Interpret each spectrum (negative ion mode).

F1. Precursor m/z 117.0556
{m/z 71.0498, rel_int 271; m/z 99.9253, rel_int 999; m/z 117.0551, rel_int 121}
Ion formula C5H9O3-; adduct and structure open. Much of the strong signal is not assigned to this ion. The spectrum may be mixed. Retention time: 4.3 min. Energy setting: 35.

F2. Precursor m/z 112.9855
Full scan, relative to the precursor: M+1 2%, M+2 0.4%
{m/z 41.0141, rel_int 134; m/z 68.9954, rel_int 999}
[M-H]- of C2HF3O2; a weak lead is Trifluoroacetic acid, O=C(O)C(F)(F)F or something close to it. Likely class: Carboxylic acids and derivatives. (p = 0.52). Retention time: 4.4 min. Energy setting: 35.
Fragment ions: m/z 68.9954 CF3- (loss of CO2)
Candidates for C2HF3O2 [M-H]-, with the chance of each: Trifluoroacetic acid, O=C(O)C(F)(F)F: 0.49; other: 0.51

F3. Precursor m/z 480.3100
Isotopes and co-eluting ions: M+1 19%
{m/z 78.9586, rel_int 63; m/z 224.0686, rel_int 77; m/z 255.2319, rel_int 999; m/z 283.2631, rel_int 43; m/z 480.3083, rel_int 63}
C23H47NO7P-; most likely C23H48NO7P as [M-H]-. No structure assigned. Likely class: Glycerophospholipids. (p = 0.99). Retention time: 4.3 min. Energy setting: 35.
Fragment ions: m/z 78.9586 O3P-; m/z 224.0686 C7H15NO5P-; m/z 255.2319 C16H31O2-; m/z 283.2631 C18H35O2-; m/z 480.3083 precursor
Candidates for C23H48NO7P [M-H]-, with the chance of each: CCCCCCCCCCCCCCCC(=O)OCC(O)COP(=O)(O)OCCN(C)C: 0.30; other: 0.70

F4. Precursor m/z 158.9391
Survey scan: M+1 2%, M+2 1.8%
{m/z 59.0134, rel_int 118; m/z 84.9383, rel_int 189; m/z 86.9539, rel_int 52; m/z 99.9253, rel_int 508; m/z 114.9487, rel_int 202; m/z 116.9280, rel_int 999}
Likely inorganic or metal-containing ion. (p = 0.80). Retention time: 4.4 min. Energy setting: 35.

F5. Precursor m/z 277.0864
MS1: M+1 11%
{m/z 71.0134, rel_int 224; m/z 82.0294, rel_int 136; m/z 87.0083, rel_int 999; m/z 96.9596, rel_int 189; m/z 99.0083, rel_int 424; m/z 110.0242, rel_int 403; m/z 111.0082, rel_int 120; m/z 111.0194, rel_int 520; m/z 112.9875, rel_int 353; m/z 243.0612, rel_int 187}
C10H17N2O5S-; most likely C10H18N2O5S as [M-H]-. No structure assigned. A better scan would help confirm this. (p = 0.90). Retention time: 4.3 min. Energy setting: 35.
Fragment ions: m/z 71.0134 C3H3O2-; m/z 82.0294 C4H4NO-; m/z 87.0083 C3H3O3-; m/z 96.9596 HO4S-; m/z 99.0083 C4H3O3-; m/z 110.0242 C5H4NO2-; m/z 111.0082 C5H3O3-; m/z 111.0194 C4H3N2O2-; m/z 112.9875 C4HO4-
Candidates for C10H18N2O5S [M-H]-, with the chance of each: O=C(CCCNC(=O)C1CC1)NCCS(=O)(=O)O (in silico): 0.06; C=C(C)C(=O)NCCCC(=O)NCCS(=O)(=O)O (in silico): 0.04; other: 0.90

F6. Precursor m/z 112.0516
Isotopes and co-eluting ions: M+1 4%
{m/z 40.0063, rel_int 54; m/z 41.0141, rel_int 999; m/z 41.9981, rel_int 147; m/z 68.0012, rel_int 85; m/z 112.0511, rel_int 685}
Likely Creatinine, CN1CC(=O)NC1=N (C4H7N3O, [M-H]-). Likely class: Carboxylic acids and derivatives. (p = 0.75). Retention time: 4.3 min. Energy setting: 35.
Fragment ions: m/z 41.9981 CNO- cyanate; m/z 112.0511 precursor
Candidates for C4H7N3O [M-H]-, with the chance of each: Creatinine, CN1CC(=O)NC1=N: 0.75; 2-amino-N-cyanopropanamide, CC(N)C(=O)NC#N: 0.04; other: 0.21

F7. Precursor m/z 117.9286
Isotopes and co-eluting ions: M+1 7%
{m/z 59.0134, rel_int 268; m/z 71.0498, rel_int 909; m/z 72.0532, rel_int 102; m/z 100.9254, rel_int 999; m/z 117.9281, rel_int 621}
Unassigned. Retention time: 4.4 min. Energy setting: 35.

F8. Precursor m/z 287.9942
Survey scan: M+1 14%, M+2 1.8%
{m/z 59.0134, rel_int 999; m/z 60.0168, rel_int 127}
Fragments with one fitting formula: 59.0134 C2H3O2-. Ranked ion formulas (unconfirmed): C8H8N3O5P2- 0.16. Retention time: 4.4 min. Energy setting: 35.

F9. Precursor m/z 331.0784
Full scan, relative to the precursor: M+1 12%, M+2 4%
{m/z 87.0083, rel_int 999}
Tentative composition C12H15N2O9-. (p = 0.67). Retention time: 4.4 min. Energy setting: 35.
Fragment ions: m/z 87.0083 C3H3O3-

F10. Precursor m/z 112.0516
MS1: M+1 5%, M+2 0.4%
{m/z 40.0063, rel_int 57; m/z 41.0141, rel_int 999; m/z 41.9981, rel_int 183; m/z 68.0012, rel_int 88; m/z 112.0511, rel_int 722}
Likely Creatinine, CN1CC(=O)NC1=N (C4H7N3O, [M-H]-). Likely class: Carboxylic acids and derivatives. (p = 0.75). Retention time: 4.4 min. Energy setting: 35.
Fragment ions: m/z 41.9981 CNO- cyanate; m/z 112.0511 precursor
Candidates for C4H7N3O [M-H]-, with the chance of each: Creatinine, CN1CC(=O)NC1=N: 0.75; 2-amino-N-cyanopropanamide, CC(N)C(=O)NC#N: 0.04; other: 0.21

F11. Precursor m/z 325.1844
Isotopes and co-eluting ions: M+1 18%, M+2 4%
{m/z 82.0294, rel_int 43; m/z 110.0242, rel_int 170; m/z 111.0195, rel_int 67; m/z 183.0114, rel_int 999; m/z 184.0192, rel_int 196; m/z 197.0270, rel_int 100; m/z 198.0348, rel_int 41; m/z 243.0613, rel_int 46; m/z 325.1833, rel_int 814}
[M-H]- of C18H30O3S; a weak lead is 4-dodecan-6-ylbenzenesulfonic acid, CCCCCCC(CCCCC)c1ccc(S(=O)(=O)O)cc1 or something close to it. Likely class: Benzene and substituted derivatives. (p = 0.52). Retention time: 4.3 min. Energy setting: 35.
Fragment ions: m/z 183.0114 C8H7O3S-; m/z 184.0192 C8H8O3S-•; m/z 197.0270 C9H9O3S-; m/z 325.1833 precursor
Candidates for C18H30O3S [M-H]-, with the chance of each: 4-dodecan-3-ylbenzenesulfonic acid, CCCCCCCCCC(CC)c1ccc(S(=O)(=O)O)cc1: 0.30; 4-dodecan-2-ylbenzenesulfonic acid, CCCCCCCCCCC(C)c1ccc(S(=O)(=O)O)cc1: 0.09; 4-dodecan-6-ylbenzenesulfonic acid, CCCCCCC(CCCCC)c1ccc(S(=O)(=O)O)cc1: 0.03; 4-(4,6,8-trimethylnonan-3-yl)benzenesulfonic acid, CCC(c1ccc(S(=O)(=O)O)cc1)C(C)CC(C)CC(C)C: 0.03; other: 0.55

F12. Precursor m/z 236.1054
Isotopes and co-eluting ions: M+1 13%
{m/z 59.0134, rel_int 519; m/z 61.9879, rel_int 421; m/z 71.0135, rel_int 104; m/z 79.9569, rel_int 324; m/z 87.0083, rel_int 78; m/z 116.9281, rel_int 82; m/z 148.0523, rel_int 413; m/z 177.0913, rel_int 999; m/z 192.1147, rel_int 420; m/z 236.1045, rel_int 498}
Losses from the precursor: CO2 to 192.1147. Fragments with one fitting formula: 87.0083 C3H3O3-, 71.0135 C3H3O2-, 59.0134 C2H3O2-. Ranked ion formulas (unconfirmed): C9H19NO4P- 0.15. Retention time: 4.4 min. Energy setting: 35.

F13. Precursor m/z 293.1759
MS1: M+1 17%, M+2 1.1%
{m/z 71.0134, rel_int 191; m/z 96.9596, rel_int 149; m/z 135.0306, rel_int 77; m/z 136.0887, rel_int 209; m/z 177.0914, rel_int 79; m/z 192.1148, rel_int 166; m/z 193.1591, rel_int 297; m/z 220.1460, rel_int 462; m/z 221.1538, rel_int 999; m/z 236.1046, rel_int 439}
Tentatively CC(C)(C)C1=CC(O)(CCC(=O)O)C=C(C(C)(C)C)C1=O (C17H26O4, [M-H]-). Likely class: Prenol lipids. (p = 0.52). Retention time: 4.4 min. Energy setting: 35.
Fragment ions: m/z 71.0134 C3H3O2-; m/z 136.0887 C9H12O-•; m/z 177.0914 C11H13O2-; m/z 192.1148 C12H16O2-•; m/z 193.1591 C13H21O-; m/z 220.1460 C14H20O2-•; m/z 221.1538 C14H21O2- (loss of C3H4O2); m/z 236.1046 C13H16O4-•
Candidates for C17H26O4 [M-H]-, with the chance of each: CC(C)(C)C1=CC(O)(CCC(=O)O)C=C(C(C)(C)C)C1=O: 0.52; 2-(3,5-ditert-butyl-4-hydroxyphenoxy)propanoic acid, CC(Oc1cc(C(C)(C)C)c(O)c(C(C)(C)C)c1)C(=O)O: 0.14; other: 0.34

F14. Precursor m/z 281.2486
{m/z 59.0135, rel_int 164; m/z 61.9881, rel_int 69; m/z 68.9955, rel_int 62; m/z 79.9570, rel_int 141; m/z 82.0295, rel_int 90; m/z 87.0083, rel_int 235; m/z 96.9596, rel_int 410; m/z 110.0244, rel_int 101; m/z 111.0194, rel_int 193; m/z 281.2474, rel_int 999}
Tentative composition C18H33O2-. The spectrum may be mixed. Retention time: 4.4 min. Energy setting: 35.

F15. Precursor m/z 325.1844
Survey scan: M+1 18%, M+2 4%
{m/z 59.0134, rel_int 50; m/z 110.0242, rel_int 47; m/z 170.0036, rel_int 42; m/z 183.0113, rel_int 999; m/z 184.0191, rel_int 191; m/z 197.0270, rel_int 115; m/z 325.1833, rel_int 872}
[M-H]- of C18H30O3S; a weak lead is 4-dodecan-6-ylbenzenesulfonic acid, CCCCCCC(CCCCC)c1ccc(S(=O)(=O)O)cc1 or something close to it. Likely class: Benzene and substituted derivatives. (p = 0.52). Retention time: 4.4 min. Energy setting: 35.
Fragment ions: m/z 59.0134 C2H3O2-; m/z 183.0113 C8H7O3S-; m/z 184.0191 C8H8O3S-•; m/z 197.0270 C9H9O3S-; m/z 325.1833 precursor
Candidates for C18H30O3S [M-H]-, with the chance of each: 4-dodecan-3-ylbenzenesulfonic acid, CCCCCCCCCC(CC)c1ccc(S(=O)(=O)O)cc1: 0.30; 4-dodecan-2-ylbenzenesulfonic acid, CCCCCCCCCCC(C)c1ccc(S(=O)(=O)O)cc1: 0.09; 4-dodecan-6-ylbenzenesulfonic acid, CCCCCCC(CCCCC)c1ccc(S(=O)(=O)O)cc1: 0.03; 4-(4,6,8-trimethylnonan-3-yl)benzenesulfonic acid, CCC(c1ccc(S(=O)(=O)O)cc1)C(C)CC(C)CC(C)C: 0.03; other: 0.55

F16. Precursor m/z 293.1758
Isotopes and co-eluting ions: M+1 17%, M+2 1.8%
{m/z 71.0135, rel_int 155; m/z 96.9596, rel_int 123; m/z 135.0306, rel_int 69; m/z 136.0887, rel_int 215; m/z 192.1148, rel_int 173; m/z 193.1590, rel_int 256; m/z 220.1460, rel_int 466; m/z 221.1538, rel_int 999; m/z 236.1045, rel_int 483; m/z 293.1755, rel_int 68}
[M-H]- of C17H26O4; probably CC(C)(C)C1=CC(O)(CCC(=O)O)C=C(C(C)(C)C)C1=O or a near isomer. Likely class: Prenol lipids. (p = 0.83). Retention time: 4.4 min. Energy setting: 35.
Fragment ions: m/z 71.0135 C3H3O2-; m/z 136.0887 C9H12O-•; m/z 192.1148 C12H16O2-•; m/z 193.1590 C13H21O-; m/z 220.1460 C14H20O2-•; m/z 221.1538 C14H21O2- (loss of C3H4O2); m/z 236.1045 C13H16O4-•; m/z 293.1755 precursor
Candidates for C17H26O4 [M-H]-, with the chance of each: CC(C)(C)C1=CC(O)(CCC(=O)O)C=C(C(C)(C)C)C1=O: 0.48; other: 0.52

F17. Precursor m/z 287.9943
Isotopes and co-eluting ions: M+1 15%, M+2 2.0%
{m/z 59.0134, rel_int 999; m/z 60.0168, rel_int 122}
Fragments with one fitting formula: 59.0134 C2H3O2-. Ranked ion formulas (unconfirmed): C8H8N3O5P2- 0.42. Retention time: 4.3 min. Energy setting: 35.

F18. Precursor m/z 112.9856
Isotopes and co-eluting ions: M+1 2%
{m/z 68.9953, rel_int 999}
[M-H]- of C2HF3O2; a weak lead is Trifluoroacetic acid, O=C(O)C(F)(F)F or something close to it. Likely class: Carboxylic acids and derivatives. (p = 0.52). Retention time: 4.4 min. Energy setting: 35.
Fragment ions: m/z 68.9953 CF3- (loss of CO2)
Candidates for C2HF3O2 [M-H]-, with the chance of each: Trifluoroacetic acid, O=C(O)C(F)(F)F: 0.49; other: 0.51

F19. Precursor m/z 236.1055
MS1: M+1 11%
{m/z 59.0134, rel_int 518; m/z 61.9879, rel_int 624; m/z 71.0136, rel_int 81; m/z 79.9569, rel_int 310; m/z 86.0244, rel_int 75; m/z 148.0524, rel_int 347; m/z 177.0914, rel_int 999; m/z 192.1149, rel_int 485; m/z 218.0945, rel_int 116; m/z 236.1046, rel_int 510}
Losses from the precursor: H2O to 218.0945, CO2 to 192.1149. Fragments with one fitting formula: 86.0244 C3H4NO2-, 71.0136 C3H3O2-, 59.0134 C2H3O2-. Ranked ion formulas (unconfirmed): C9H19NO4P- 0.33. Retention time: 4.4 min. Energy setting: 35.

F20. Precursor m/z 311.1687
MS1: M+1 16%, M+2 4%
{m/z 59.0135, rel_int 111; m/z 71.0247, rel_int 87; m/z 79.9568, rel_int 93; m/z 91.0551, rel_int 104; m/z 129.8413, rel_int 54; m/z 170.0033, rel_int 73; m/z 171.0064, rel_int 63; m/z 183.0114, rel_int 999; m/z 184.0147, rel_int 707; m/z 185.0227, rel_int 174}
C17H27O3S-; most likely C17H28O3S as [M-H]-. No structure assigned. Likely class: Benzene and substituted derivatives. A better scan would help confirm this. (p = 0.93). Retention time: 4.4 min. Energy setting: 35.
Fragment ions: m/z 59.0135 C2H3O2-; m/z 91.0551 C7H7-; m/z 183.0114 C8H7O3S-
Candidates for C17H28O3S [M-H]-, with the chance of each: 4-undecan-3-ylbenzenesulfonic acid, CCCCCCCCC(CC)c1ccc(S(=O)(=O)O)cc1: 0.12; 4-undecan-6-ylbenzenesulfonic acid, CCCCCC(CCCCC)c1ccc(S(=O)(=O)O)cc1: 0.10; C11-LAS, CCCCCCC(CCCC)c1ccc(S(=O)(=O)O)cc1: 0.06; 4-undecan-2-ylbenzenesulfonic acid, CCCCCCCCCC(C)c1ccc(S(=O)(=O)O)cc1: 0.06; other: 0.66

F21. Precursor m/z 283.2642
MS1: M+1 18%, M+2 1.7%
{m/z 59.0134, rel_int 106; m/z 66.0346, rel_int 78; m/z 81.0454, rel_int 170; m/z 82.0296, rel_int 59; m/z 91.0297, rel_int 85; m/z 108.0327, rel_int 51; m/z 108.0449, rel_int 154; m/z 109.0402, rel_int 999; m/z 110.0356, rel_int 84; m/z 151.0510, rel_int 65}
Ion formula C18H35O2-; adduct and structure open. Much of the strong signal is not assigned to this ion. Retention time: 4.3 min. Energy setting: 35.

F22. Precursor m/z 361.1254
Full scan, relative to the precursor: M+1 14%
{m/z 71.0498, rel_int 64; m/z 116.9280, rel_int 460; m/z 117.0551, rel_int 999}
Tentative composition C14H21N2O9-. (p = 0.61). Retention time: 4.3 min. Energy setting: 35.
Fragment ions: m/z 71.0498 C4H7O-; m/z 117.0551 C5H9O3-

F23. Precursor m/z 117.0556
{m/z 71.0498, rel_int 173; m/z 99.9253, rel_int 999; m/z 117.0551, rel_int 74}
Ion formula C5H9O3-; adduct and structure open. A better scan would help confirm this. Much of the strong signal is not assigned to this ion. The spectrum may be mixed. Retention time: 4.4 min. Energy setting: 35.

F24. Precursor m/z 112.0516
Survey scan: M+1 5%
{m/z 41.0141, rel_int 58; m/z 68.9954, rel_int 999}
C4H6N3O-; most likely C4H7N3O as [M-H]-. No structure assigned. Much of the strong signal is not assigned to this ion. Retention time: 4.3 min. Energy setting: 35.

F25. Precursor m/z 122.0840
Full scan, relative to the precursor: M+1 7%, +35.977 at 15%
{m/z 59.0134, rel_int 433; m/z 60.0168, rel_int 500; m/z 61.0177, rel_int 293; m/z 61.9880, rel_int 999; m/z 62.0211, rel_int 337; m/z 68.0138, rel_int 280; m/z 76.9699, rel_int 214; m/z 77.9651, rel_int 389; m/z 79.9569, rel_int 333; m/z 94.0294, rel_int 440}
No annotation. Retention time: 4.4 min. Energy setting: 35.

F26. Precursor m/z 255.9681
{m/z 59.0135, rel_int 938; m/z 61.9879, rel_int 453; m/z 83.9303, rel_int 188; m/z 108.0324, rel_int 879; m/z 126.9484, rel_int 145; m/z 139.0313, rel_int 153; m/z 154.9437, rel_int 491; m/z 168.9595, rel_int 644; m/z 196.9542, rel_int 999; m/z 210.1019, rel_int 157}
Likely inorganic or metal-containing ion. (p = 0.80) The spectrum may be mixed. Retention time: 4.4 min. Energy setting: 35.

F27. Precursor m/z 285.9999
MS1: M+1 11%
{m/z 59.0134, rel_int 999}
Fragments with one fitting formula: 59.0134 C2H3O2-. Ranked ion formulas (unconfirmed): C6H10ClN3O6P- 0.13; C7H10Cl2N3O5- 0.09; C5H10N3O7P2- 0.08. Retention time: 4.4 min. Energy setting: 35.

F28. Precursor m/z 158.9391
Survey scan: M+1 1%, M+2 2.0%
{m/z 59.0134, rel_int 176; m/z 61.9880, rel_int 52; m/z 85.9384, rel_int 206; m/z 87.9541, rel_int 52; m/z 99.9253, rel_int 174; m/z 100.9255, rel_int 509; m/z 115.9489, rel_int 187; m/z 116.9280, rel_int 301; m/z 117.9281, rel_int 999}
Likely inorganic or metal-containing ion. (p = 0.80). Retention time: 4.4 min. Energy setting: 35.

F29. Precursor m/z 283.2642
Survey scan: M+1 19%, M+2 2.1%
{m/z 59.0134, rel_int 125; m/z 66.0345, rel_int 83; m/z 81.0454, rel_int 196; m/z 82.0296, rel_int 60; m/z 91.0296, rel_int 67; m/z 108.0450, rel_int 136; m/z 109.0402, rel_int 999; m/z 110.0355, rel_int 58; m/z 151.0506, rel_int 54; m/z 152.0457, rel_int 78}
Ion formula C18H35O2-; adduct and structure open. Much of the strong signal is not assigned to this ion. Retention time: 4.4 min. Energy setting: 35.

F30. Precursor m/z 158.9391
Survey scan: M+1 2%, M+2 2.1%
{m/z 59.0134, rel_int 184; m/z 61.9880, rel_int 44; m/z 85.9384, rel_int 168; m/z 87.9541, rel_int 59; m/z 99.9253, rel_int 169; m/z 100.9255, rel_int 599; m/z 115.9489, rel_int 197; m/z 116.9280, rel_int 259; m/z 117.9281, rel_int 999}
Likely inorganic or metal-containing ion. (p = 0.80). Retention time: 4.3 min. Energy setting: 35.

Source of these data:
Source: Homo sapiens
Acquired on: Thermo Orbitrap Fusion Lumos Tribrid
Treatment: CD19 CAR T cell therapy
Clinical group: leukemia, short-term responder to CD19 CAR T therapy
Method: HILIC negative
Time: day 28 after CAR T infusion
Material: bone marrow serum
This injection: sample source: Bone marrow serum
Study: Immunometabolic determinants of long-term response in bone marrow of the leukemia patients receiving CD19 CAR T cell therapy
